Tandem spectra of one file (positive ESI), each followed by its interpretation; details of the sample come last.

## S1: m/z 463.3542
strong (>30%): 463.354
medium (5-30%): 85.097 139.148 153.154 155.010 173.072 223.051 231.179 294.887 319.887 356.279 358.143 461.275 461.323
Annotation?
Best ion formula, uncertain: C30H48NaO2+. This ion alone may not settle the call. Retention 5.9 min.

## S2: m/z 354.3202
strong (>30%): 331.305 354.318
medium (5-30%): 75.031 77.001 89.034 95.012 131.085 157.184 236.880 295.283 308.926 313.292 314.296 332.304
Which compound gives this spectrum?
Small ions: 131.085 C10H11+. Formula: undetermined. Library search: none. Retention 5.8 min.

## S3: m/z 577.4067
strong (>30%): 397.346 [C28H45O+] 575.416
medium (5-30%): 267.157 [C15H23O4+] 277.201 [C14H29O5+] 315.150 337.104 356.298 398.353 495.130 574.253 575.204 575.329 575.850 577.413 [C34H57O7+ precursor]
Annotation?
Best ion formula, uncertain: C34H57O7+. A better scan would help confirm this. Confidence 0.78. Retention 5.1 min.
Candidates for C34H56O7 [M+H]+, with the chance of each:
  CC1CCC2(CC3CC4C5CCC6CC(OC7OC(CO)C(O)C(O)C7O)CCC6(C)C5CCC4(C)C3C2C)OC1: 0.16
  CC(C)C(C)CCC(C)C1CCC2C3CC=C4CC(OC5OC(CO)C(O)C(O)C5O)CCC4(C)C3C(=O)CC12C: 0.10
  other: 0.74

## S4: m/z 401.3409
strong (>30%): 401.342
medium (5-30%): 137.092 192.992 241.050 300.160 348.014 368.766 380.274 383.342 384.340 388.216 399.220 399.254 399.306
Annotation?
Ion formula C27H45O2+; adduct and structure open. A better scan would help confirm this. Retention 5.8 min.

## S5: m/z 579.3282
strong (>30%): 180.990 [C4H6O6P+] 262.994 319.057 449.191 [C20H34O9P+] 579.330 [C28H52O10P+ precursor]
medium (5-30%): 234.995 293.111 [C12H22O6P+] 320.055 375.121 393.133 [C16H26O9P+] 450.196 505.252 [C24H42O9P+ (C4H10O lost)] 506.254 523.268 [C24H44O10P+ (C4H8 lost)]
Identity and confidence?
Best ion formula, uncertain: C28H52O10P+. Confidence 0.67. Retention 5.3 min.

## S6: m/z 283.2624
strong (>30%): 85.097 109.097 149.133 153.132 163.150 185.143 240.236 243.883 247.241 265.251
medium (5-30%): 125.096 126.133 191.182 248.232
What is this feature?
Ion formula C18H35O2+; adduct and structure open. Some main peaks are unassigned, so the spectrum may be mixed. Retention 5.5 min.

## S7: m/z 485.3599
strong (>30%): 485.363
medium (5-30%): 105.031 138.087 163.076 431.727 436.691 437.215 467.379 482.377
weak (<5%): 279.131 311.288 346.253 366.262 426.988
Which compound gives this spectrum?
Ion formula C29H50NaO4+; adduct and structure open. This ion alone may not settle the call. Retention 5.4 min.

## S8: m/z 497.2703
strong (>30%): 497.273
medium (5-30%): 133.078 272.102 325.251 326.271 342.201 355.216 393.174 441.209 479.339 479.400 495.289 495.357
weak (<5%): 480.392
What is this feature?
Ion formula C24H42NaO9+; adduct and structure open. This ion alone may not settle the call. Retention 5.0 min.

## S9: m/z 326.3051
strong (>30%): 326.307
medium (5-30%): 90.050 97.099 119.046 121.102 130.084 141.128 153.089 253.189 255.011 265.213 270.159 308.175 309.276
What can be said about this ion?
Ion formula C20H40NO2+; adduct and structure open. Retention 5.0 min.

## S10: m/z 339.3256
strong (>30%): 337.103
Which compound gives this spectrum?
Ion formula C22H43O2+; adduct and structure open. A better scan would help confirm this. Some main peaks are unassigned, so the spectrum may be mixed. Retention 5.4 min.

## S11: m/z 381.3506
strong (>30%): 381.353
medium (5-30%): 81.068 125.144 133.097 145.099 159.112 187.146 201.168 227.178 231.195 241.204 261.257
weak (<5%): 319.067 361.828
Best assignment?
Best ion formula, uncertain: C28H45+. A better scan would help confirm this. Retention 5.8 min.

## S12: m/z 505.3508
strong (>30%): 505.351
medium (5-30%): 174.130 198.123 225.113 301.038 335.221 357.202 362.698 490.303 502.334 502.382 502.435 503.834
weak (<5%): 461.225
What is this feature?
Best ion formula, uncertain: C28H50NaO6+. This ion alone may not settle the call. Retention 5.2 min.

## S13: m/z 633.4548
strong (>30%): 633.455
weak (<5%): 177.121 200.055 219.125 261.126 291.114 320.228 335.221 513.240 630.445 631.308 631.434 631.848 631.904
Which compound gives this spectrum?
Best ion formula, uncertain: C32H66NaO10+. This ion alone may not settle the call. Retention 5.0 min.

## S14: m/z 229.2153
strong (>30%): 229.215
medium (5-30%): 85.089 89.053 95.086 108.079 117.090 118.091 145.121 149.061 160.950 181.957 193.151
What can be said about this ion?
C14H29O2+; most likely C14H28O2 as [M+H]+. No structure assigned. Retention 5.1 min.

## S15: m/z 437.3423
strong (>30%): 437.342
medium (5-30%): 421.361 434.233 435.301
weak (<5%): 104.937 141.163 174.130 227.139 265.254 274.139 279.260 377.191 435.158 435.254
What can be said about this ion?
Best ion formula, uncertain: C30H45O2+. A better scan would help confirm this. Retention 5.7 min.

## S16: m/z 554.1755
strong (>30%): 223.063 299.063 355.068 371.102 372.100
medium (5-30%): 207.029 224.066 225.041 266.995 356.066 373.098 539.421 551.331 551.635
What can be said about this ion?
Reads as siloxane background ion. Confidence 0.95. Retention 5.4 min.

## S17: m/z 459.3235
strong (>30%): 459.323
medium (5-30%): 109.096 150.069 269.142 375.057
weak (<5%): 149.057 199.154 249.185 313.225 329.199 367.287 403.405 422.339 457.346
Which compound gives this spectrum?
Best ion formula, uncertain: C30H44NaO2+. This ion alone may not settle the call. Retention 5.7 min.

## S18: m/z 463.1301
strong (>30%): 223.060 [C9H13F2O2S+] 225.043 299.062
medium (5-30%): 167.054 [C6H12FO2S+] 266.996 281.045 283.028 297.081 300.060 355.070 359.031 371.103 461.263 461.367
What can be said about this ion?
Best ion formula, uncertain: C23H22F3N2O3S+. A better scan would help confirm this. Confidence 0.79. Retention 5.1 min.

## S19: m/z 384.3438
strong (>30%): 338.341 [C22H44NO+ (CH2O2 lost)]
medium (5-30%): 114.088 303.300 [C22H39+ (CH7NO3 lost)] 321.311 [C22H41O+ (CH5NO2 lost)] 382.199
weak (<5%): 109.023 121.100 133.971 177.146 205.190 254.246 266.051 340.937 364.322
Annotation?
Ion formula C23H46NO3+; adduct and structure open. A better scan would help confirm this. Confidence 0.94. Retention 5.5 min.

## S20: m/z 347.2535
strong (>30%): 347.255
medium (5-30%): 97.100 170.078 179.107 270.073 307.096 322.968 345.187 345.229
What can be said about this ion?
Ion formula C20H36NaO3+; adduct and structure open. This ion alone may not settle the call. Retention 5.4 min.

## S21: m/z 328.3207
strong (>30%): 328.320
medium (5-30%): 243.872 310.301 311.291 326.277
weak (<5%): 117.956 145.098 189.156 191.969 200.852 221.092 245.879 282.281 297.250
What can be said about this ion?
Best ion formula, uncertain: C20H42NO2+. Retention 5.3 min.

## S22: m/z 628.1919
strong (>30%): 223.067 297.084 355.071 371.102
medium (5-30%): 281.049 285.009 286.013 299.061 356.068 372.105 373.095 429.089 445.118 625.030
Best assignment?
Formula: undetermined. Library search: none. Retention 5.7 min.

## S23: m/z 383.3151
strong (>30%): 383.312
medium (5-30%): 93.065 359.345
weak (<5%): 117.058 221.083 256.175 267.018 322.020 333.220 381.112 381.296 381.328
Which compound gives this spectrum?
Best ion formula, uncertain: C23H43O4+. A better scan would help confirm this. Retention 5.2 min.

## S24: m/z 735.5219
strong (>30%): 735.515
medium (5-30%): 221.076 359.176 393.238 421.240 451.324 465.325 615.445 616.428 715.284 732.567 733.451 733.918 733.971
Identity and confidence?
Best ion formula, uncertain: C37H76NaO12+. This ion alone may not settle the call. Retention 5.1 min.

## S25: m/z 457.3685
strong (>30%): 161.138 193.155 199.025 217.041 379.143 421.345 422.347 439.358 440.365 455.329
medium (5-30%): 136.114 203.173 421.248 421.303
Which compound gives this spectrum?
Ion formula C30H49O3+; adduct and structure open. Retention 5.3 min.

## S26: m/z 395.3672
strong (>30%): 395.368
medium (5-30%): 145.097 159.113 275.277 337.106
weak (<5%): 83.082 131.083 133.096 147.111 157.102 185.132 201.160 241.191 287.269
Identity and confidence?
Best ion formula, uncertain: C29H47+. Retention 5.2 min.

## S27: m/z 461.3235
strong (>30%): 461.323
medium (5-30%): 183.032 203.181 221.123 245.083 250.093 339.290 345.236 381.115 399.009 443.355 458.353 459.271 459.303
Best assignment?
Best ion formula, uncertain: C28H45O5+. A better scan would help confirm this. Retention 5.3 min.

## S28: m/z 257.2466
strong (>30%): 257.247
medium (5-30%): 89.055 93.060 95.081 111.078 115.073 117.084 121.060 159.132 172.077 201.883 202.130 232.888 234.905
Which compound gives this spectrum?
Ion formula C16H33O2+; adduct and structure open. A better scan would help confirm this. Retention 5.4 min.

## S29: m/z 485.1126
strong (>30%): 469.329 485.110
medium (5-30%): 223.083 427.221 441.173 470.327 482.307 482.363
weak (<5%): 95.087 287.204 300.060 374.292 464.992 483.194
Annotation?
Best ion formula, uncertain: C23H21F3N2NaO3S+. This ion alone may not settle the call. Retention 5.1 min.

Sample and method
Species: Homo sapiens
Instrument: maXis
Material: feces
Clinical group: healthy
Project: DrugMetabolism
